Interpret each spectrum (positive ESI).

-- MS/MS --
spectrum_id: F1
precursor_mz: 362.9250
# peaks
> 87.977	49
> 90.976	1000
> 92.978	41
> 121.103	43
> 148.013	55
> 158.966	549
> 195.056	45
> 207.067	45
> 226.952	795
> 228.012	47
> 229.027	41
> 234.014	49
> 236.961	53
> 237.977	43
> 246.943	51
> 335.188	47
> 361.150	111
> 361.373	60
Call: Reads as inorganic or metal-containing ion. Confidence 0.80. Eluted at 590 s.

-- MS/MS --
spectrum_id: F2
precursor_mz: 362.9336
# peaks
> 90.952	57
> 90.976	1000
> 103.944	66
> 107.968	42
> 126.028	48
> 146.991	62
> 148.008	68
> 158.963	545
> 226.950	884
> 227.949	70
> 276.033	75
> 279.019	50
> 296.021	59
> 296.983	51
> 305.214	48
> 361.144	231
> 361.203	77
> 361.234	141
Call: Reads as inorganic or metal-containing ion. Confidence 0.80. Eluted at 616 s.

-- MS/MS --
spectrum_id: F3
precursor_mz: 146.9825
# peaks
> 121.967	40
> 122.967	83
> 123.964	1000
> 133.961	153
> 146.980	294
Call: Reads as inorganic or metal-containing ion. Confidence 0.80. Eluted at 595 s.

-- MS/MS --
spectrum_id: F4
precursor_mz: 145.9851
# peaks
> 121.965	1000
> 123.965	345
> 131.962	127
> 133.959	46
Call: Reads as inorganic or metal-containing ion. Confidence 0.80. Eluted at 613 s.

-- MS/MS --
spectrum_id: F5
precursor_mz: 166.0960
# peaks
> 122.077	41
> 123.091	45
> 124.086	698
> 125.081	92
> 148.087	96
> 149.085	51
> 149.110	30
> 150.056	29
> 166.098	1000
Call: Losses from the precursor: C2H2O to 124.086. By mass alone: 123.091 C7H11N2+. Eluted at 615 s.

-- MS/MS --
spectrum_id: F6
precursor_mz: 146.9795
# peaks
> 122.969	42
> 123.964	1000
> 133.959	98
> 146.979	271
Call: Reads as inorganic or metal-containing ion. Confidence 0.80. Eluted at 607 s.

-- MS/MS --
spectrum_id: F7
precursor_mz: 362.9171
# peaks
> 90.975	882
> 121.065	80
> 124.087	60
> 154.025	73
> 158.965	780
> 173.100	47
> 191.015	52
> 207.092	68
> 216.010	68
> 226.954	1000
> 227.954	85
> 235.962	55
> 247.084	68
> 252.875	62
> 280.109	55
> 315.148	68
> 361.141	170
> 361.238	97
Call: Reads as inorganic or metal-containing ion. Confidence 0.80. Eluted at 619 s.

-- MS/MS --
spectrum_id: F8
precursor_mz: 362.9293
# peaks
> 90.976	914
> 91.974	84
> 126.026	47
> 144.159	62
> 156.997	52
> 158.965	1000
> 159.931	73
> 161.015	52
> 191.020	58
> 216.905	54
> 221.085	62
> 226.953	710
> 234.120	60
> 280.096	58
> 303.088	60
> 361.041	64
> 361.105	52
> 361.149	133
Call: Reads as inorganic or metal-containing ion. Confidence 0.80. Eluted at 626 s.

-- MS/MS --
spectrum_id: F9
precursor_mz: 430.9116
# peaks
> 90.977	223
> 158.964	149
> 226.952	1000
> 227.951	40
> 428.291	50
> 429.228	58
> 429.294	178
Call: Reads as inorganic or metal-containing ion. A better scan would help confirm this. Confidence 0.62. Eluted at 616 s.

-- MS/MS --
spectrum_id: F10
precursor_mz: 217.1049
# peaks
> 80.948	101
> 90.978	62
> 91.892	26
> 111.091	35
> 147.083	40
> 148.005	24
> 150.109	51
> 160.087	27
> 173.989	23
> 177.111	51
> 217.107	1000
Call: Reads as inorganic or metal-containing ion. A better scan would help confirm this. Confidence 0.72. Eluted at 618 s.

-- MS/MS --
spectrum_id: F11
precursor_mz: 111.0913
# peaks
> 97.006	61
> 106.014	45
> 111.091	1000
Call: Best ion formula, uncertain: C6H11N2+. A better scan would help confirm this. Eluted at 595 s.

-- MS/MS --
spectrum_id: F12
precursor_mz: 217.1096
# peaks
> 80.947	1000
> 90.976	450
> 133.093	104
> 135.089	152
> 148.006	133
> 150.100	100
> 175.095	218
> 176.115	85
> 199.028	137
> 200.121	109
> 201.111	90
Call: Reads as inorganic or metal-containing ion. A better scan would help confirm this. Confidence 0.55. Eluted at 600 s.

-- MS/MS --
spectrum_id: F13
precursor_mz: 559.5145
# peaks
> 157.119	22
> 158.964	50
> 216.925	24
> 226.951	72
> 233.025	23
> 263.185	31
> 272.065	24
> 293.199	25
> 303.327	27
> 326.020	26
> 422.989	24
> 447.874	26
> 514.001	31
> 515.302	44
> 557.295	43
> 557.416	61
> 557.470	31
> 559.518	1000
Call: Best ion formula, uncertain: C34H68N2NaO2+. This ion alone may not settle the call. Eluted at 619 s.

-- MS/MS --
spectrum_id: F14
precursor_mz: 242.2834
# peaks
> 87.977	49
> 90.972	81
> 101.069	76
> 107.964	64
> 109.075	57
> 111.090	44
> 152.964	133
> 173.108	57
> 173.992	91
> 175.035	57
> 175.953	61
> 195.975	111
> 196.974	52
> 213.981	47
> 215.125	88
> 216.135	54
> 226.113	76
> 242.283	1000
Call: Best ion formula, uncertain: C16H36N+. A better scan would help confirm this. Eluted at 607 s.

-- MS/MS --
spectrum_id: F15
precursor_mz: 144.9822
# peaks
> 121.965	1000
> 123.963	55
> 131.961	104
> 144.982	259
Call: Reads as inorganic or metal-containing ion. Confidence 0.80. Eluted at 610 s.

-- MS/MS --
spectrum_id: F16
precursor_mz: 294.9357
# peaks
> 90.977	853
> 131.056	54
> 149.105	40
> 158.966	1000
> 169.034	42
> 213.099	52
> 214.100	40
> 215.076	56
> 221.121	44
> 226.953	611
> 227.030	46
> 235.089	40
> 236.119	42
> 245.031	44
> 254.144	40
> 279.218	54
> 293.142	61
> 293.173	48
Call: Reads as inorganic or metal-containing ion. Confidence 0.80. Eluted at 589 s.

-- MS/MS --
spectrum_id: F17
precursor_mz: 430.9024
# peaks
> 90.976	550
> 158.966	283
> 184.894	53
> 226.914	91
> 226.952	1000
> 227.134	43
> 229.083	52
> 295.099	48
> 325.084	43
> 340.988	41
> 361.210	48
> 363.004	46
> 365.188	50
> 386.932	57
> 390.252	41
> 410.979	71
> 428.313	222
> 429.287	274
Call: Reads as inorganic or metal-containing ion. Confidence 0.80. Eluted at 622 s.

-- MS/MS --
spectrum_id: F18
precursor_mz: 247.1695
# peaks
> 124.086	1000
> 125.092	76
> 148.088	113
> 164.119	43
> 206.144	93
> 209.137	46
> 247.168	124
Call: Best ion formula, uncertain: C16H23O2+. A better scan would help confirm this. Some main peaks are unassigned, so the spectrum may be mixed. Eluted at 582 s.

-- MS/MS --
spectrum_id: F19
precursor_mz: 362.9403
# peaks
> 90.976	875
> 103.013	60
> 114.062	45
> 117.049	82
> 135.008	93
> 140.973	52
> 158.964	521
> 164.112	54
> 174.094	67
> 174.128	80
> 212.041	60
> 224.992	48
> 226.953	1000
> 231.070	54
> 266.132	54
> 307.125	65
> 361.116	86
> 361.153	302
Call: Reads as inorganic or metal-containing ion. Confidence 0.80. Eluted at 615 s.

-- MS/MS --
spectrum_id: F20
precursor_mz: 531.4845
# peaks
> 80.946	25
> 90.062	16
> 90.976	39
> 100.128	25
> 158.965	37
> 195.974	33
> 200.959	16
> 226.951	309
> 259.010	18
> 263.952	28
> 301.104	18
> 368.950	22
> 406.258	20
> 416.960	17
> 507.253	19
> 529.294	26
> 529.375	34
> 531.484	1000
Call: Composition C32H64N2NaO2+; not identified further. This ion alone may not settle the call. Eluted at 577 s.

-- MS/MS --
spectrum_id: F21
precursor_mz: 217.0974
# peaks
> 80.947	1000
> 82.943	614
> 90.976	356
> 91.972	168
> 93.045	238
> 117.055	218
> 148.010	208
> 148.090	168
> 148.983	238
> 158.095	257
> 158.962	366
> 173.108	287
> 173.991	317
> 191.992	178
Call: Losses from the precursor: CO2 to 173.108. Eluted at 583 s.

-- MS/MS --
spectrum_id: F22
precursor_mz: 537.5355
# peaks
> 87.976	77
> 139.078	53
> 147.014	60
> 163.003	43
> 183.070	54
> 195.965	65
> 236.043	56
> 255.015	60
> 279.163	46
> 281.297	108 C18H37N2+
> 282.281	1000 C18H36NO+
> 283.284	235
> 299.302	82
> 300.298	88
> 367.010	45
> 368.939	49
> 422.849	45
> 521.500	48 C33H65N2O2+
Call: C34H69N2O2+; most likely C34H68N2O2 as [M+H]+. No structure assigned. Confidence 0.74. Eluted at 620 s.
Chance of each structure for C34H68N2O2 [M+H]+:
  0.29 N-[2-(hexadecanoylamino)ethyl]hexadecanamide, CCCCCCCCCCCCCCCC(=O)NCCNC(=O)CCCCCCCCCCCCCCC
  0.04 2-hexyl-N-[2-(2-hexyldecanoylamino)ethyl]decanamide, CCCCCCCCC(CCCCCC)C(=O)NCCNC(=O)C(CCCCCC)CCCCCCCC
  0.67 none of these

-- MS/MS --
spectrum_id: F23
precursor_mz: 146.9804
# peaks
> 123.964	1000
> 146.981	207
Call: Reads as inorganic or metal-containing ion. Confidence 0.80. Eluted at 580 s.

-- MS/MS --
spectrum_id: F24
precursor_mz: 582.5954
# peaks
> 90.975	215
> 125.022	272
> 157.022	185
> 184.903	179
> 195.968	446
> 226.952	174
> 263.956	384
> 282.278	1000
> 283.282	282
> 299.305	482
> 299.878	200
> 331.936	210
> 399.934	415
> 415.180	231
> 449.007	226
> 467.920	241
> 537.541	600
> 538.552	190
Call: Best ion formula, uncertain: C36H76N3O2+. A better scan would help confirm this. Eluted at 625 s.

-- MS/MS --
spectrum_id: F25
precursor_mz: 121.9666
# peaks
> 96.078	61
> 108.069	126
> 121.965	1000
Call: Reads as inorganic or metal-containing ion. A better scan would help confirm this. Confidence 0.58. Eluted at 588 s.

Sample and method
Instrument: impact
Study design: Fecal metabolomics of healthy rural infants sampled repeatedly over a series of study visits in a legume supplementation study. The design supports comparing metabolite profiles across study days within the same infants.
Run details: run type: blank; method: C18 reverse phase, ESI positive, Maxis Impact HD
Data set: Malawi Legume Study
Tags: Stool, metabolomics
